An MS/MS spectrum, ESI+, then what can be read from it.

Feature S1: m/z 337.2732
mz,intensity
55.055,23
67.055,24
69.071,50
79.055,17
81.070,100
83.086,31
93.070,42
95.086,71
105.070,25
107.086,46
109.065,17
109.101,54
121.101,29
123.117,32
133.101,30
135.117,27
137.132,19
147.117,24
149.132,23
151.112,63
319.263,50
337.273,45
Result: Ion C21H37O3+, likely [M+H]+ of C21H36O3; structure open. CE 27.5.
Chance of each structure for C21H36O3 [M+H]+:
  Plakortone C, CCC=CC(CC)CC(C)CC1(CC)CC2(CC)OC(=O)CC2O1 (0.07)
  Pregnanetriol, CC(O)C1(O)CCC2C3CCC4CC(O)CCC4(C)C3CCC21C (0.04)
  not listed (0.89)
Peak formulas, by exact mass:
  337.273 = C21H37O3+ (precursor)
  319.263 = C21H35O2+
  151.112 = C10H15O+
  149.132 = C11H17+
  147.117 = C11H15+
  137.132 = C10H17+
  135.117 = C10H15+
  133.101 = C10H13+
  123.117 = C9H15+
  121.101 = C9H13+
  109.101 = C8H13+
  109.065 = C7H9O+
  107.086 = C8H11+
  105.070 = C8H9+
  95.086 = C7H11+
  93.070 = C7H9+
  83.086 = C6H11+
  81.070 = C6H9+
  79.055 = C6H7+
  69.071 = C5H9+
  67.055 = C5H7+
  55.055 = C4H7+
